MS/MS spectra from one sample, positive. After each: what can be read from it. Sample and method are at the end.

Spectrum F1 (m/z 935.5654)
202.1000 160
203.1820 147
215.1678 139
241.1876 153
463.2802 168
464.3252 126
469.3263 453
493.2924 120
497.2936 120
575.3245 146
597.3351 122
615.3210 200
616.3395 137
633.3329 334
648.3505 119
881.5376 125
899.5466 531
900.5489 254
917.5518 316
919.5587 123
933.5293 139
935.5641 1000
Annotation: Losses from the precursor: H2O to 917.5518, 2 H2O to 899.5466. No formula scored well. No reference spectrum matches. Retention time: 7.1 min.

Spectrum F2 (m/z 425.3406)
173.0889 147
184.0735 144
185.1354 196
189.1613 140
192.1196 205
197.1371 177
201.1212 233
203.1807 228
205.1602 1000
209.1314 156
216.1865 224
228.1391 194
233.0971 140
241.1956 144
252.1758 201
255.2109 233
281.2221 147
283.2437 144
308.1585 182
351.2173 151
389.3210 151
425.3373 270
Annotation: Ion formula probably C29H45O2+. Some main peaks are unassigned, so the spectrum may be mixed. Retention time: 7.8 min.

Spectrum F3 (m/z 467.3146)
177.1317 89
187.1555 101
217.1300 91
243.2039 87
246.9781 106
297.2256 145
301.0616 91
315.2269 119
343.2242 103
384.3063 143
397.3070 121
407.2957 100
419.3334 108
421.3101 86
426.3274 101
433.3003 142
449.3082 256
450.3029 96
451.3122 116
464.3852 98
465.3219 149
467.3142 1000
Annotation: Ion formula probably C30H43O4+. Retention time: 8.0 min.

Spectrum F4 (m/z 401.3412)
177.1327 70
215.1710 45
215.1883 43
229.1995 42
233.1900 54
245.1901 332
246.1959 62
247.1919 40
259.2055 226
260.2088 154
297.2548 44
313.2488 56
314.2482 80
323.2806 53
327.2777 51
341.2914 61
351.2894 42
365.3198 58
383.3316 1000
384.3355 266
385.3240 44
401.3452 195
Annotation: Ion C27H45O2+, likely [M+H]+ of C27H44O2; structure open. Likely class: Steroids and steroid derivatives. Confidence 0.90. Retention time: 8.2 min.
Candidates for C27H44O2 [M+H]+, with the chance of each: alfacalcidol, C=C1C(=CC=C2CCCC3(C)C2CCC3C(C)CCCC(C)C)CC(O)CC1O 30%; 7-Dehydrocholesterol 5,6-oxide, CC(C)CCCC(C)C1CCC2C3=CC4OC45CC(O)CCC5(C)C3CCC21C 11%; Cholesta-5,7-diene-1,3-diol, CC(C)CCCC(C)C1CCC2C3=CC=C4CC(O)CC(O)C4(C)C3CCC21C 9%; cholesta-5,7-dien-3beta,25-diol, CC(CCCC(C)(C)O)C1CCC2C3=CC=C4CC(O)CCC4(C)C3CCC21C 6%; CC(C)CCCC(C)C1CCC2C3=C(C(=O)CC21C)C1(C)CCC(O)CC1CC3 5%; other 39%
Peak formulas, by exact mass: 233.1900 = C16H25O+; 245.1901 = C17H25O+; 259.2055 = C18H27O+; 365.3198 = C27H41+ (2 H2O lost); 383.3316 = C27H43O+ (H2O lost); 401.3452 = precursor

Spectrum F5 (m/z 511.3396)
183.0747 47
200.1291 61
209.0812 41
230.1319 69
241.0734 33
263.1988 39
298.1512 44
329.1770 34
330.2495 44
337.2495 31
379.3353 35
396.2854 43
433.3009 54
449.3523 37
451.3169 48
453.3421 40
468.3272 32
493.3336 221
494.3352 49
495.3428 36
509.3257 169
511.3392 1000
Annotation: Ion formula probably C30H48NaO5+. Retention time: 8.2 min.

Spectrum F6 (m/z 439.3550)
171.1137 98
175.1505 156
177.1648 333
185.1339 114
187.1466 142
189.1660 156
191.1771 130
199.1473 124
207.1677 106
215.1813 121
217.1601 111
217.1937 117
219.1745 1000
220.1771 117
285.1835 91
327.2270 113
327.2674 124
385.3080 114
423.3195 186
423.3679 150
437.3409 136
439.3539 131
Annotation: Ion formula probably C30H47O2+. A better scan would help confirm this. Retention time: 8.3 min.

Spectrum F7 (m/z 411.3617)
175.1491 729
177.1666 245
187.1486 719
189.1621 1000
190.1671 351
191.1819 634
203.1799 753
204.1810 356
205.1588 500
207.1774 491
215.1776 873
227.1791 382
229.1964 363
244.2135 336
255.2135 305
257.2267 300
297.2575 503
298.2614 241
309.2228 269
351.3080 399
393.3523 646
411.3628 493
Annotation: Ion formula probably C29H47O+. Retention time: 8.3 min.

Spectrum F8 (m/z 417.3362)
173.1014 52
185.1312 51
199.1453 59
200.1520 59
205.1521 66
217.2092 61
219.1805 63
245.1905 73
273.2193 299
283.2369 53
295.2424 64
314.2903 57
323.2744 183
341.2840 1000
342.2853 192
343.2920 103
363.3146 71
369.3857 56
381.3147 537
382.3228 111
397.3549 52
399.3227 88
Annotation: Ion C27H45O3+, likely [M+H]+ of C27H44O3; structure open. Likely class: Steroids and steroid derivatives. Confidence 0.81. Retention time: 8.4 min.
Candidates for C27H44O3 [M+H]+, with the chance of each: Calcitriol, C=C1C(=CC=C2CCCC3(C)C2CCC3C(C)CCCC(C)(C)O)CC(O)CC1O 23%; Secalciferol, C=C1CCC(O)CC1=CC=C1CCCC2(C)C1CCC2C(C)CCC(O)C(C)(C)O 9%; Tacalcitol, C=C1C(=CC=C2CCCC3(C)C2CCC3C(C)CCC(O)C(C)C)CC(O)CC1O 6%; other 62%
Peak formulas, by exact mass: 245.1905 = C17H25O+; 323.2744 = C24H35+ (C3H10O3 lost); 341.2840 = C24H37O+ (C3H8O2 lost); 381.3147 = C27H41O+ (2 H2O lost); 382.3228 = C27H42O+•

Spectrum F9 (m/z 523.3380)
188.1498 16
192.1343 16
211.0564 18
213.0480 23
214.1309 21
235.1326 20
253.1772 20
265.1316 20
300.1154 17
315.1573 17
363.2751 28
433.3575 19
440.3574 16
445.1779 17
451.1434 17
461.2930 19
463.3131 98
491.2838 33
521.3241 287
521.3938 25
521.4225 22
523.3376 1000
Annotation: Ion formula probably C31H48NaO5+. Retention time: 8.5 min.

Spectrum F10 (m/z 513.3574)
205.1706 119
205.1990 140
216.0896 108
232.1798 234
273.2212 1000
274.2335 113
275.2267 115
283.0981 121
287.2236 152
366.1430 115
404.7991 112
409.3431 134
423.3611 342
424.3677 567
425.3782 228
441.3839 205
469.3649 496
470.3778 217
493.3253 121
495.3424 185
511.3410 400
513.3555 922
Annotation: Ion formula probably C32H49O5+. Retention time: 8.5 min.

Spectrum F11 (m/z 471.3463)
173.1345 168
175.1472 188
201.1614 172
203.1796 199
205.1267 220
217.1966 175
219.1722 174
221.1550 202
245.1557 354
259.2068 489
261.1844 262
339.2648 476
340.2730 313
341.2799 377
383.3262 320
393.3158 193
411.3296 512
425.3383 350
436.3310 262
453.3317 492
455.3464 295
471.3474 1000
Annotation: Composition C30H47O4+; not identified further. Retention time: 8.5 min.

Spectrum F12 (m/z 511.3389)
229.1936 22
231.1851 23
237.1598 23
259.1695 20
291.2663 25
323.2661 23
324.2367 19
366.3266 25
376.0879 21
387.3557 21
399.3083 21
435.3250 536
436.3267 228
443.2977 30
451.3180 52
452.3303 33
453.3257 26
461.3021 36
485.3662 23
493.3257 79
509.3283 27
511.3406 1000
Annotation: Ion formula probably C30H48NaO5+. Confidence 0.81. Retention time: 8.6 min.
Peak formulas, by exact mass: 291.2663 = C18H36NaO+; 451.3180 = C28H44NaO3+ (C2H4O2 lost); 511.3406 = precursor

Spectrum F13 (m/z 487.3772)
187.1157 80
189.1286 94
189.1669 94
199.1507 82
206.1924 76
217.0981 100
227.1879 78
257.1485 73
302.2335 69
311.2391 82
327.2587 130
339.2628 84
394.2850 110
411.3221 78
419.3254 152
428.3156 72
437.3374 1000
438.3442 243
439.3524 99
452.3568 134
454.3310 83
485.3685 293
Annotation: Ion formula probably C31H51O4+. Retention time: 8.8 min.

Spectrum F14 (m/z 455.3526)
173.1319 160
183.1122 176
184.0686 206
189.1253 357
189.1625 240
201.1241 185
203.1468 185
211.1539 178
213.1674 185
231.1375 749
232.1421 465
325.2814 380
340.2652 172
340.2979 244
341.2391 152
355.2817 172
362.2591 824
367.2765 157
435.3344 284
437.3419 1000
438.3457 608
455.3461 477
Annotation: Ion formula probably C30H47O3+. Some main peaks are unassigned, so the spectrum may be mixed. Retention time: 8.8 min.

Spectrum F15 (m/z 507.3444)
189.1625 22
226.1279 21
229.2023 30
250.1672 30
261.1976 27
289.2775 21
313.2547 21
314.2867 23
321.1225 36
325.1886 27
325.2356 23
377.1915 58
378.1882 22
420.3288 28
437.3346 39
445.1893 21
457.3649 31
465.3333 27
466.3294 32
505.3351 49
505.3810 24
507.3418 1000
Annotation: Ion formula probably C31H48NaO4+. This ion alone may not settle the call. Retention time: 8.8 min.

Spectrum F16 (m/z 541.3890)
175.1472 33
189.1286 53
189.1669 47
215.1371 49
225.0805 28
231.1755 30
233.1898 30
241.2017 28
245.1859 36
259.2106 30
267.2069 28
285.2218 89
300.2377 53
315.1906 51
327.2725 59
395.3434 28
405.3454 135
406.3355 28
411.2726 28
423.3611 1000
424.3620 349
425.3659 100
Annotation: Ion C34H53O5+, likely [M+H]+ of C34H52O5; structure open. Likely class: Prenol lipids. Confidence 0.78. Retention time: 8.8 min.
Peak formulas, by exact mass: 285.2218 = C20H29O+; 423.3611 = C30H47O+

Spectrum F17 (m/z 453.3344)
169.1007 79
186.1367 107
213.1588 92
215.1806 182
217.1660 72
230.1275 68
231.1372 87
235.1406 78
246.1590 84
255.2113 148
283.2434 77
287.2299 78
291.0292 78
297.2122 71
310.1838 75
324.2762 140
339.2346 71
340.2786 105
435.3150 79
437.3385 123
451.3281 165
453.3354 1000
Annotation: Ion formula probably C30H45O3+. A better scan would help confirm this. Retention time: 8.9 min.

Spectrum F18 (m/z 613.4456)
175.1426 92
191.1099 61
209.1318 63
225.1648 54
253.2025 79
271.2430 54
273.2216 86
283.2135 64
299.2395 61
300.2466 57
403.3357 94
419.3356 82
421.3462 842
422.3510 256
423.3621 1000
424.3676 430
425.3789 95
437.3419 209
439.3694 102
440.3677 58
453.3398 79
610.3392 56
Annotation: Ion formula probably C38H61O6+. Confidence 0.57. Retention time: 8.9 min.
Candidates for C38H60O6 [M+H]+, with the chance of each: CCC(C)(CC(=O)O)CC(=O)OC1CCC2(C)C(CCC3(C)C2CC=C2C4CC(C)(C)CCC4(C(=O)O)CCC23C)C1(C)C 9%; CCCC(=O)OC1CC2(C)C(CCC3(C)C2CC=C2C4CC(C)(C)CCC4(C(=O)O)CCC23C)C(C)(C)C1OC(=O)CCC 3%; CC=C(C)C(=O)OC1C(OC(C)=O)C(C)(C)CC2C3=CCC4C5(C)CCC(C)C(C)(C)C5CCC4(C)C3(C)CC(O)C21CO 3%; CC1(C)CCC2(C(=O)O)CCC3(C)C(=CCC4C5(C)CCC(OC(=O)CCCCCCC(=O)O)C(C)(C)C5CCC43C)C2C1 3%; other 82%
Peak formulas, by exact mass: 209.1318 = C16H17+; 271.2430 = C20H31+; 273.2216 = C19H29O+; 403.3357 = C30H43+; 419.3356 = C23H47O6+; 421.3462 = C30H45O+; 423.3621 = C30H47O+; 425.3789 = C30H49O+; 437.3419 = C30H45O2+

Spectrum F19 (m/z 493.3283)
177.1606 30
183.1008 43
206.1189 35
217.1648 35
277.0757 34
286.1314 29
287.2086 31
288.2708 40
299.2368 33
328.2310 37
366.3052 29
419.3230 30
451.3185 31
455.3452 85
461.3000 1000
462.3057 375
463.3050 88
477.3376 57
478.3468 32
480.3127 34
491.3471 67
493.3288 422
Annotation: Ion formula probably C30H46NaO4+. Confidence 0.81. Retention time: 9.1 min.
Peak formulas, by exact mass: 183.1008 = C10H15O3+; 461.3000 = C29H42NaO3+ (CH4O lost); 493.3288 = precursor

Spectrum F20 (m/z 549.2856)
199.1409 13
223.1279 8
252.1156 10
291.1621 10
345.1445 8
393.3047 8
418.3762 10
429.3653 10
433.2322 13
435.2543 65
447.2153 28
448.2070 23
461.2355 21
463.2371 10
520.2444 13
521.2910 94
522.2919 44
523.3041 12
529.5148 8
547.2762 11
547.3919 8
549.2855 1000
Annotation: Ion formula probably C34H37N4O3+. Likely class: Tetrapyrroles and derivatives. Confidence 0.64. Retention time: 9.3 min.
Peak formulas, by exact mass: 291.1621 = C20H21NO+•; 435.2543 = C29H31N4+; 461.2355 = C32H31NO2+•; 463.2371 = C31H31N2O2+ (C3H6N2O lost); 520.2444 = C32H32N4O3+•; 521.2910 = C33H37N4O2+ (CO lost); 549.2855 = precursor

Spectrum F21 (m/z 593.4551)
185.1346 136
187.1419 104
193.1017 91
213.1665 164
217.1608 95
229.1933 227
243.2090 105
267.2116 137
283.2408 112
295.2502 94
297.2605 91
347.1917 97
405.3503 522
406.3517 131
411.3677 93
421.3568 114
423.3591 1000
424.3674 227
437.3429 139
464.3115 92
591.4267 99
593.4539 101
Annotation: Ion formula probably C39H61O4+. A better scan would help confirm this. Retention time: 9.4 min.

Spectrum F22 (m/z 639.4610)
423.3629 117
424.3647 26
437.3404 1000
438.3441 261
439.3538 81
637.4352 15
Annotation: Ion formula probably C40H63O6+. Confidence 0.69. Retention time: 9.6 min.
Candidates for C40H62O6 [M+H]+, with the chance of each: CC(C)C1=C2C3CCC4C5(C)CCC(OC(=O)CC(C)(C)C(=O)OC(C)(C)C)C(C)(C)C5CCC4(C)C3(C)CCC2(C=O)CC1=O 13%; other 87%
Peak formulas, by exact mass: 423.3629 = C30H47O+; 437.3404 = C30H45O2+

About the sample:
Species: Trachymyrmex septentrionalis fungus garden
MS platform: maXis
Sample: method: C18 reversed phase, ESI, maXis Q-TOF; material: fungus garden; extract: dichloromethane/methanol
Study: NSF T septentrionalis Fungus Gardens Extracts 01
